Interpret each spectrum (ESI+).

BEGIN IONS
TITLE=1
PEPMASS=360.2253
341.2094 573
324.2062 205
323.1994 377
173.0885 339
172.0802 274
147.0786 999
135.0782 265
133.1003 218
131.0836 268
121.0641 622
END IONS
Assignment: Low-mass fragments fit 133.1003 C10H13+, 121.0641 C8H9O+. No formula scored well. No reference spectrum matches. Observed at 254 s.

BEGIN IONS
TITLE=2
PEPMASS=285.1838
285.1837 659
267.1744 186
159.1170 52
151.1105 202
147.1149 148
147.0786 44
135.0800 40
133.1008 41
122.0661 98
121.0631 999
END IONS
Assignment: Likely Androsta-1,4-Dien-3,17-Dione, CC12C=CC(=O)C=C1CCC1C2CCC2(C)C(=O)CCC12 (C19H24O2, [M+H]+). Observed at 266 s.
Fragment ions: 121.0631 C8H9O+ | 133.1008 C10H13+ | 135.0800 C9H11O+ | 147.0786 C10H11O+ | 147.1149 C11H15+ | 151.1105 C10H15O+ | 285.1837 C19H25O2+ (precursor)
Candidates for C19H24O2 [M+H]+, with the chance of each: Androsta-1,4-Dien-3,17-Dione, CC12C=CC(=O)C=C1CCC1C2CCC2(C)C(=O)CCC12 (76%) | CC12CCC3C(CCC4=CC(=O)C=CC43C)C1CC(=O)C2 (10%) | other (14%)

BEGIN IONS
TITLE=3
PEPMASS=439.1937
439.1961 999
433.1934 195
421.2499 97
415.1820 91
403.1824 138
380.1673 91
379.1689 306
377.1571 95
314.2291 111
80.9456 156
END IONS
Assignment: Precursor loses C2H4O2 to 379.1689. No formula scored well. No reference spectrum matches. Observed at 258 s.

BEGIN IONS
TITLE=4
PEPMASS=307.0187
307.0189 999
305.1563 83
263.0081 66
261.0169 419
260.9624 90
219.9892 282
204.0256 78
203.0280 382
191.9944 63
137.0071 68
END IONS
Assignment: The ion is C13H11N2O3S2+. This scan alone may not settle the call. Observed at 255 s.

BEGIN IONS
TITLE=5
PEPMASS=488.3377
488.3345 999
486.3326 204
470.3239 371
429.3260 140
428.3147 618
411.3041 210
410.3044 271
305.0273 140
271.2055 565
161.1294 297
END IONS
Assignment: The ion is C29H46NO5+. Observed at 267 s.

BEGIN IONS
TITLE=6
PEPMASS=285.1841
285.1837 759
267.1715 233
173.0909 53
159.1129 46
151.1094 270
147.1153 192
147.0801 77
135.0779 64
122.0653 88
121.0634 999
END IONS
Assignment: Likely Androsta-1,4-Dien-3,17-Dione, CC12C=CC(=O)C=C1CCC1C2CCC2(C)C(=O)CCC12 (C19H24O2, [M+H]+). Likely class: Steroids and steroid derivatives. Observed at 267 s.
Fragment ions: 121.0634 C8H9O+ | 147.0801 C10H11O+ | 147.1153 C11H15+ | 267.1715 C19H23O+ (loss of H2O) | 285.1837 C19H25O2+ (precursor)
Candidates for C19H24O2 [M+H]+, with the chance of each: Androsta-1,4-Dien-3,17-Dione, CC12C=CC(=O)C=C1CCC1C2CCC2(C)C(=O)CCC12 (76%) | CC12CCC3C(CCC4=CC(=O)C=CC43C)C1CC(=O)C2 (10%) | other (14%)

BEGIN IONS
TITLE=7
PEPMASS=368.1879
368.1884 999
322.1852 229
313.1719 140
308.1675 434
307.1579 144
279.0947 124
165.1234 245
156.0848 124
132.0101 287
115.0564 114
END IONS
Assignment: Best ion formula, uncertain: C19H30NO4S+. This scan alone may not settle the call. Observed at 265 s.

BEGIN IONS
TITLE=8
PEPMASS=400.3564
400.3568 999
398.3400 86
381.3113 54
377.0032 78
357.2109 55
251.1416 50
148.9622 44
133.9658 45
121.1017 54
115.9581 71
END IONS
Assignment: The ion is C27H46NO+. This scan alone may not settle the call. Observed at 268 s.

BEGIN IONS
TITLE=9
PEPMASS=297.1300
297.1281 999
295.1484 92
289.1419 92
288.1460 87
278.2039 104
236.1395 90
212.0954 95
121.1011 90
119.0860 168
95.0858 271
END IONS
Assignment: Low-mass fragments fit 121.1011 C9H13+, 95.0858 C7H11+. No formula scored well. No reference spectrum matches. Observed at 256 s.

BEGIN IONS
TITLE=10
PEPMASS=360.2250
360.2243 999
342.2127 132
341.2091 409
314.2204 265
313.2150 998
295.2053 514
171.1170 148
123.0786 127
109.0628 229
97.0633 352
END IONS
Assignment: No formula scored well. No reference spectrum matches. Observed at 257 s.

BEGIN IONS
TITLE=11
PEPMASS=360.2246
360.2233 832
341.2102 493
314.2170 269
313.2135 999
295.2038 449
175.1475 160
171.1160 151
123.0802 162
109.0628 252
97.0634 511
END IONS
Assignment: Low-mass fragments fit 123.0802 C8H11O+. No formula scored well. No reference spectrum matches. Observed at 256 s.

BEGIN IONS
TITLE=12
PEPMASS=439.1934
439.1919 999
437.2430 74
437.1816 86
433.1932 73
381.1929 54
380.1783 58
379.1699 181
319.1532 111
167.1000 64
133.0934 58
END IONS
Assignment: Best ion formula, uncertain: C20H32NaO9+. Observed at 258 s.

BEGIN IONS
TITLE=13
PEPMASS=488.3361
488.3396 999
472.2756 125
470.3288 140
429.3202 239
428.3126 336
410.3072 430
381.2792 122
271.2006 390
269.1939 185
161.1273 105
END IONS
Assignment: Precursor loses C2H4O2 to 428.3126. No formula scored well. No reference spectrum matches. Observed at 266 s.

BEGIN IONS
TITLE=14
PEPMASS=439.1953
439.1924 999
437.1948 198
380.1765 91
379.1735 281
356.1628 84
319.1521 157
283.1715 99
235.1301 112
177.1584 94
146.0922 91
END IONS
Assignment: Best ion formula, uncertain: C20H32NaO9+. This scan alone may not settle the call. Observed at 259 s.

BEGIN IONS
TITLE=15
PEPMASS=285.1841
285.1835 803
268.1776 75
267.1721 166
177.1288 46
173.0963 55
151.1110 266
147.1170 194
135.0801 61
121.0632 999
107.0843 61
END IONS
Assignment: Likely Androsta-1,4-Dien-3,17-Dione, CC12C=CC(=O)C=C1CCC1C2CCC2(C)C(=O)CCC12 (C19H24O2, [M+H]+). Observed at 265 s.
Fragment ions: 107.0843 C8H11+ | 121.0632 C8H9O+ | 135.0801 C9H11O+ | 151.1110 C10H15O+ | 267.1721 C19H23O+ (loss of H2O) | 285.1835 C19H25O2+ (precursor)
Candidates for C19H24O2 [M+H]+, with the chance of each: Androsta-1,4-Dien-3,17-Dione, CC12C=CC(=O)C=C1CCC1C2CCC2(C)C(=O)CCC12 (75%) | CC12CCC3C(CCC4=CC(=O)C=CC43C)C1CC(=O)C2 (10%) | other (15%)

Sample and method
Organism or sample type: Homo sapiens
Acquired on: maXis
Study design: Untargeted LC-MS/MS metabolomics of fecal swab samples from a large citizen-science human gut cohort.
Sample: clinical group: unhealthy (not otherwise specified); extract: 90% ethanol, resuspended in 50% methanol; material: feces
Data set: AmericanGut3K dataset
Repository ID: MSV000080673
